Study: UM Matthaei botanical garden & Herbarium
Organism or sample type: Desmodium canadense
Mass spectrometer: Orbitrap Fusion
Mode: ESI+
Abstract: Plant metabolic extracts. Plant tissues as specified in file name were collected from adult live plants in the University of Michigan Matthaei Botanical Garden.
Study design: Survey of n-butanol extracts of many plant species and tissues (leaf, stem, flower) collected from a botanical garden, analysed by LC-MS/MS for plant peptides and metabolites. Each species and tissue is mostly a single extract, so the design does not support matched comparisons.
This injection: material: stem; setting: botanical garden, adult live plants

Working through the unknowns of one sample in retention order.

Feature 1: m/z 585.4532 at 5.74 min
81.0704 (12%) "C6H9+", 95.0857 (16%) "C7H11+", 109.1013 (15%) "C8H13+", 121.1013 (16%) "C9H13+", 135.1169 (14%) "C10H15+", 147.1164 (10%) "C11H15+", 307.2260 (11%) "C19H31O3+", 334.8893 (12%), 567.4402 (15%) "C37H59O4+ loss of H2O", 585.4505 (100%) "C37H61O5+ precursor"
Identity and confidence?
Tentative composition C37H61O5+.

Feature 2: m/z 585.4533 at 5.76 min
81.0704 (11%) "C6H9+", 95.0858 (16%) "C7H11+", 109.1014 (15%) "C8H13+", 121.1012 (13%) "C9H13+", 135.1161 (12%) "C10H15+", 159.1164 (11%) "C12H15+", 334.8956 (22%), 335.2571 (14%) "C21H35O3+", 567.4412 (11%) "C37H59O4+ loss of H2O", 585.4488 (100%) "C37H61O5+ precursor"
What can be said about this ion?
Tentative composition C37H61O5+. This scan alone may not settle the call.

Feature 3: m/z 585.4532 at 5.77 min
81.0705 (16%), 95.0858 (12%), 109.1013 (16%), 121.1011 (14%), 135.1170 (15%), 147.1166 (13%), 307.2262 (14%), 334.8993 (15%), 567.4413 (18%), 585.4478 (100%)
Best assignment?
Losses from the precursor: H2O to 567.4413. Candidate ion formulas, none certain: C37H61O5+ 0.83. If C37H61O5+: main product ions: 567.4413 C37H59O4+, 307.2262 C19H31O3+, 147.1166 C11H15+, 135.1170 C10H15+, 121.1011 C9H13+, 109.1013 C8H13+, 95.0858 C7H11+, 81.0705 C6H9+. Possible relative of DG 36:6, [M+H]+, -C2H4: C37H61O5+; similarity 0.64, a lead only.

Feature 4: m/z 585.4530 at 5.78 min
81.0704 (13%) "C6H9+", 95.0860 (14%) "C7H11+", 121.1013 (12%) "C9H13+", 133.1013 (16%) "C10H13+", 135.1167 (12%) "C10H15+", 159.1165 (9%) "C12H15+", 307.2264 (11%) "C19H31O3+", 493.4009 (11%), 567.4389 (12%) "C37H59O4+ loss of H2O", 585.4490 (100%) "C37H61O5+ precursor"
Annotation?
Tentative composition C37H61O5+.

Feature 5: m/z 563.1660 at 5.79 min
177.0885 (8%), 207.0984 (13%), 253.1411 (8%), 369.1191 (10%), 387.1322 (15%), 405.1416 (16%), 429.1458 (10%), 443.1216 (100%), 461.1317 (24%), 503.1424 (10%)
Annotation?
Losses from the precursor: C6H8O6 to 387.1322.

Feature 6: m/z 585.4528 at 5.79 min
67.0550 (12%) "C5H7+", 81.0703 (11%) "C6H9+", 95.0858 (16%) "C7H11+", 109.1013 (11%) "C8H13+", 133.1008 (10%) "C10H13+", 307.2266 (14%) "C19H31O3+", 335.2574 (10%) "C21H35O3+", 493.4031 (11%) "C34H53O2+ loss of C3H8O3", 567.4399 (12%) "C37H59O4+ loss of H2O", 585.4496 (100%) "C37H61O5+ precursor"
Annotation?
Tentative composition C37H61O5+.

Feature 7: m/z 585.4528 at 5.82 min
95.0859 (15%) "C7H11+", 109.1013 (13%) "C8H13+", 123.1166 (9%) "C9H15+", 133.1009 (12%) "C10H13+", 135.1166 (15%) "C10H15+", 307.2253 (12%), 309.2422 (10%) "C19H33O3+", 335.2581 (9%) "C21H35O3+", 567.4344 (16%), 585.4489 (100%) "C37H61O5+ precursor"
Which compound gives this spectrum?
The ion is C37H61O5+.

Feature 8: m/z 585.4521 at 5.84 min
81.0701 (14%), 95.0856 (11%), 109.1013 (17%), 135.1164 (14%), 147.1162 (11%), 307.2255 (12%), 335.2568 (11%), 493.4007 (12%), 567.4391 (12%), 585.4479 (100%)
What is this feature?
Fragments with one fitting formula: 147.1162 C11H15+, 135.1164 C10H15+, 109.1013 C8H13+, 95.0856 C7H11+, 81.0701 C6H9+.

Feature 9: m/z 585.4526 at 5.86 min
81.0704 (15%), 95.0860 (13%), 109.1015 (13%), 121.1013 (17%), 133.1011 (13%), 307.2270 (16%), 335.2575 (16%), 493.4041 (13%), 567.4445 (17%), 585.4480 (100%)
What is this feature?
Losses from the precursor: H2O to 567.4445. Fragments with one fitting formula: 133.1011 C10H13+, 121.1013 C9H13+, 109.1015 C8H13+, 95.0860 C7H11+, 81.0704 C6H9+.

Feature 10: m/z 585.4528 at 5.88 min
81.0703 (14%) "C6H9+", 95.0856 (13%) "C7H11+", 109.1011 (13%) "C8H13+", 121.1010 (15%) "C9H13+", 133.1008 (10%) "C10H13+", 135.1164 (12%) "C10H15+", 147.1165 (10%) "C11H15+", 307.2256 (11%) "C19H31O3+", 567.4398 (15%) "C37H59O4+ loss of H2O", 585.4489 (100%) "C37H61O5+ precursor"
Best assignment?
Tentative composition C37H61O5+.

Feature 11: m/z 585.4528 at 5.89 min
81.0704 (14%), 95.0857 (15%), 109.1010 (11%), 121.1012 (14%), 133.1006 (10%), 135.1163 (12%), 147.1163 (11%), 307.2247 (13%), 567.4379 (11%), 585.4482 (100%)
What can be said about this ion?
Fragments with one fitting formula: 147.1163 C11H15+, 135.1163 C10H15+, 133.1006 C10H13+, 121.1012 C9H13+, 109.1010 C8H13+, 95.0857 C7H11+, 81.0704 C6H9+.

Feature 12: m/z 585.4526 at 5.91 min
81.0702 (17%) "C6H9+", 95.0858 (13%) "C7H11+", 109.1011 (14%) "C8H13+", 121.1008 (11%) "C9H13+", 147.1165 (12%) "C11H15+", 307.2256 (13%) "C19H31O3+", 335.2567 (12%) "C21H35O3+", 493.4051 (12%) "C34H53O2+ loss of C3H8O3", 567.4390 (11%) "C37H59O4+ loss of H2O", 585.4493 (100%) "C37H61O5+ precursor"
Annotation?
Tentative composition C37H61O5+.

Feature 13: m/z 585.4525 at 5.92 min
81.0703 (18%) "C6H9+", 95.0858 (16%) "C7H11+", 109.1012 (14%) "C8H13+", 121.1007 (16%) "C9H13+", 123.1169 (12%) "C9H15+", 135.1166 (13%) "C10H15+", 307.2256 (10%) "C19H31O3+", 493.4011 (13%), 567.4385 (13%) "C37H59O4+ loss of H2O", 585.4495 (100%) "C37H61O5+ precursor"
Annotation?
Tentative composition C37H61O5+.

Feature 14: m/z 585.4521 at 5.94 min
95.0858 (17%) "C7H11+", 109.1012 (14%) "C8H13+", 121.1012 (11%) "C9H13+", 133.1013 (10%) "C10H13+", 135.1167 (11%) "C10H15+", 147.1164 (10%) "C11H15+", 307.2265 (13%) "C19H31O3+", 335.2569 (11%) "C21H35O3+", 567.4432 (10%) "C37H59O4+ loss of H2O", 585.4492 (100%) "C37H61O5+ precursor"
Which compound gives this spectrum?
Tentative composition C37H61O5+.

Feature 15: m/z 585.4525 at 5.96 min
81.0703 (10%) "C6H9+", 95.0857 (10%) "C7H11+", 109.1012 (12%) "C8H13+", 121.1012 (10%) "C9H13+", 133.1006 (9%) "C10H13+", 307.2247 (14%), 335.2560 (11%), 493.4016 (8%), 567.4377 (12%), 585.4495 (100%) "C37H61O5+ precursor"
Annotation?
The ion is C37H61O5+.

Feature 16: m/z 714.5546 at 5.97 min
233.2254 (5%) "C17H29+", 250.2518 (7%) "C17H32N+", 262.2524 (100%) "C18H32N+", 272.2584 (5%) "C16H34NO2+", 280.2634 (9%) "C18H34NO+", 334.8313 (6%), 334.8687 (11%), 516.4745 (21%), 534.4865 (17%) "C34H64NO3+", 573.4873 (14%) "C37H65O4+"
Identity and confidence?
A weak lead: HexCer 34:2;O3, C40H75NO9, [M+H]+.

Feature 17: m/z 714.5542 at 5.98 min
250.2538 (4%), 262.2524 (100%) "C18H32N+", 272.2588 (6%) "C16H34NO2+", 280.2639 (10%) "C18H34NO+", 334.8535 (8%), 334.8958 (8%), 504.4812 (4%), 516.4783 (21%) "C34H62NO2+", 534.4885 (13%) "C34H64NO3+", 573.4846 (10%)
What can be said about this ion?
A weak lead: HexCer 34:2;O3, C40H75NO9, [M+H]+.

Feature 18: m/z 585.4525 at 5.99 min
81.0703 (14%) "C6H9+", 95.0859 (14%) "C7H11+", 109.1015 (11%) "C8H13+", 133.1009 (12%) "C10H13+", 135.1169 (12%) "C10H15+", 307.2250 (11%), 335.2568 (11%) "C21H35O3+", 493.4023 (12%) "C34H53O2+ loss of C3H8O3", 567.4385 (13%) "C37H59O4+ loss of H2O", 585.4503 (100%) "C37H61O5+ precursor"
Best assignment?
Tentative composition C37H61O5+.

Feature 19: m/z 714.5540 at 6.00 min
250.2514 (8%), 262.2524 (100%) "C18H32N+", 280.2629 (7%) "C18H34NO+", 334.8343 (7%), 334.8755 (11%), 504.4757 (9%) "C33H62NO2+", 516.4788 (23%) "C34H62NO2+", 518.4924 (5%) "C34H64NO2+", 534.4890 (15%) "C34H64NO3+", 573.4857 (15%) "C37H65O4+"
What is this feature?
A weak lead: HexCer 34:2;O3, C40H75NO9, [M+H]+.

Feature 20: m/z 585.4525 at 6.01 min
95.0857 (16%) "C7H11+", 109.1014 (14%) "C8H13+", 121.1014 (14%) "C9H13+", 133.1009 (12%) "C10H13+", 147.1170 (12%) "C11H15+", 307.2254 (12%), 335.2568 (13%) "C21H35O3+", 493.4038 (12%) "C34H53O2+ loss of C3H8O3", 567.4404 (12%) "C37H59O4+ loss of H2O", 585.4500 (100%) "C37H61O5+ precursor"
What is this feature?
Tentative composition C37H61O5+.

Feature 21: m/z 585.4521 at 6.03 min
81.0704 (14%) "C6H9+", 95.0858 (15%) "C7H11+", 109.1013 (12%) "C8H13+", 121.1012 (13%) "C9H13+", 133.1013 (12%) "C10H13+", 135.1165 (15%) "C10H15+", 147.1168 (10%) "C11H15+", 307.2271 (12%) "C19H31O3+", 567.4373 (13%), 585.4497 (100%) "C37H61O5+ precursor"
Which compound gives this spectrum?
Tentative composition C37H61O5+.

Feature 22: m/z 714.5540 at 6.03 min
121.1014 (4%), 233.2261 (4%) "C17H29+", 262.2524 (100%) "C18H32N+", 272.2588 (4%) "C16H34NO2+", 280.2620 (6%), 504.4795 (5%) "C33H62NO2+", 516.4763 (23%) "C34H62NO2+", 518.4902 (3%), 534.4866 (13%) "C34H64NO3+", 573.4870 (8%) "C37H65O4+"
Which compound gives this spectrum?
A weak lead: HexCer 34:2;O3, C40H75NO9, [M+H]+.

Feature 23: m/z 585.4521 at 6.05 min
81.0704 (17%) "C6H9+", 95.0859 (13%) "C7H11+", 109.1014 (14%) "C8H13+", 121.1014 (13%) "C9H13+", 133.1008 (16%) "C10H13+", 135.1165 (14%) "C10H15+", 307.2265 (15%) "C19H31O3+", 335.2567 (13%) "C21H35O3+", 567.4388 (14%) "C37H59O4+ loss of H2O", 585.4501 (100%) "C37H61O5+ precursor"
Annotation?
Tentative composition C37H61O5+.

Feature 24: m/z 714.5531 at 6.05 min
133.1008 (4%), 233.2263 (4%) "C17H29+", 250.2525 (6%) "C17H32N+", 262.2526 (100%) "C18H32N+", 272.2568 (6%), 280.2642 (7%) "C18H34NO+", 504.4775 (7%) "C33H62NO2+", 516.4771 (19%) "C34H62NO2+", 534.4877 (10%) "C34H64NO3+", 573.4885 (13%) "C37H65O4+"
Best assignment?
A weak lead: HexCer 34:2;O3, C40H75NO9, [M+H]+.

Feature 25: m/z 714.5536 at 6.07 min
245.2263 (4%) "C18H29+", 250.2527 (8%) "C17H32N+", 262.2524 (100%) "C18H32N+", 272.2575 (5%) "C16H34NO2+", 280.2632 (11%) "C18H34NO+", 334.8626 (6%), 516.4755 (21%), 518.4918 (5%) "C34H64NO2+", 534.4863 (16%) "C34H64NO3+", 573.4862 (11%) "C37H65O4+"
Which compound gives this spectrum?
A weak lead: HexCer 34:2;O3, C40H75NO9, [M+H]+.

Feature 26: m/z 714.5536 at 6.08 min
250.2526 (8%) "C17H32N+", 262.2246 (5%), 262.2524 (100%) "C18H32N+", 272.2586 (7%) "C16H34NO2+", 280.2626 (8%) "C18H34NO+", 334.8787 (8%), 504.4770 (6%) "C33H62NO2+", 516.4772 (23%) "C34H62NO2+", 534.4860 (13%) "C34H64NO3+", 573.4863 (10%) "C37H65O4+"
Which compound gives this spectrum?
A weak lead: HexCer 34:2;O3, C40H75NO9, [M+H]+.

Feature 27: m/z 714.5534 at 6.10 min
250.2523 (8%) "C17H32N+", 262.2525 (100%) "C18H32N+", 272.2571 (6%), 280.2641 (7%) "C18H34NO+", 334.8670 (7%), 504.4769 (7%) "C33H62NO2+", 516.4771 (22%) "C34H62NO2+", 518.4924 (8%) "C34H64NO2+", 534.4849 (18%), 573.4882 (12%) "C37H65O4+"
Annotation?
A weak lead: HexCer 34:2;O3, C40H75NO9, [M+H]+.

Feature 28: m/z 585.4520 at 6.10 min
81.0704 (13%) "C6H9+", 95.0859 (12%) "C7H11+", 109.1012 (15%) "C8H13+", 121.1012 (15%) "C9H13+", 133.1010 (11%) "C10H13+", 307.2258 (11%) "C19H31O3+", 335.2579 (11%) "C21H35O3+", 493.4058 (11%) "C34H53O2+ loss of C3H8O3", 567.4382 (16%), 585.4497 (100%) "C37H61O5+ precursor"
What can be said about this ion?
The ion is C37H61O5+.

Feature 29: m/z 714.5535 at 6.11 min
250.2521 (9%) "C17H32N+", 262.2247 (5%), 262.2524 (100%) "C18H32N+", 272.2579 (7%) "C16H34NO2+", 280.2630 (7%) "C18H34NO+", 334.8599 (8%), 516.4764 (25%) "C34H62NO2+", 518.4926 (6%) "C34H64NO2+", 534.4882 (9%) "C34H64NO3+", 573.4866 (10%) "C37H65O4+"
Identity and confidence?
A weak lead: HexCer 34:2;O3, C40H75NO9, [M+H]+.

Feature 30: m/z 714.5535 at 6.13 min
245.2275 (5%) "C18H29+", 250.2524 (6%) "C17H32N+", 262.2525 (100%) "C18H32N+", 272.2574 (6%) "C16H34NO2+", 280.2627 (7%) "C18H34NO+", 334.8601 (8%), 516.4771 (22%) "C34H62NO2+", 518.4928 (4%), 534.4852 (13%), 573.4832 (10%)
What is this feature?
A weak lead: HexCer 34:2;O3, C40H75NO9, [M+H]+.

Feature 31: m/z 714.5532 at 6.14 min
233.2258 (5%) "C17H29+", 245.2255 (5%) "C18H29+", 250.2531 (8%) "C17H32N+", 262.2524 (100%) "C18H32N+", 272.2577 (5%) "C16H34NO2+", 280.2629 (7%) "C18H34NO+", 516.4770 (25%) "C34H62NO2+", 534.4882 (12%) "C34H64NO3+", 573.4855 (9%) "C37H65O4+", 696.5466 (4%)
What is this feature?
A weak lead: HexCer 34:2;O3, C40H75NO9, [M+H]+.

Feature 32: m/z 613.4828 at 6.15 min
81.0704 (19%) "C6H9+", 109.1009 (14%) "C8H13+", 147.1166 (12%) "C11H15+", 159.1171 (12%) "C12H15+", 259.2056 (22%) "C18H27O+", 261.2205 (12%) "C18H29O+", 335.2561 (25%), 337.2730 (18%) "C21H37O3+", 595.4726 (13%) "C39H63O4+ loss of H2O", 613.4801 (100%) "C39H65O5+ precursor"
Annotation?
Tentative composition C39H65O5+. Likely class: Glycerolipids.

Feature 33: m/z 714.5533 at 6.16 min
233.2262 (5%) "C17H29+", 245.2251 (4%), 250.2522 (5%) "C17H32N+", 262.2525 (100%) "C18H32N+", 272.2582 (6%) "C16H34NO2+", 280.2632 (8%) "C18H34NO+", 504.4774 (4%) "C33H62NO2+", 516.4772 (22%) "C34H62NO2+", 534.4869 (13%) "C34H64NO3+", 573.4877 (11%) "C37H65O4+"
What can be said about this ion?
A weak lead: HexCer 34:2;O3, C40H75NO9, [M+H]+.

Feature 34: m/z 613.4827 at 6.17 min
81.0704 (16%) "C6H9+", 95.0859 (18%) "C7H11+", 109.1014 (14%) "C8H13+", 135.1164 (12%) "C10H15+", 187.1481 (12%) "C14H19+", 259.2061 (12%) "C18H27O+", 261.2213 (18%) "C18H29O+", 335.2574 (27%) "C21H35O3+", 595.4711 (19%) "C39H63O4+ loss of H2O", 613.4810 (100%) "C39H65O5+ precursor"
Identity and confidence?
Likely formula C39H64O5 ([M+H]+, ion C39H65O5+).
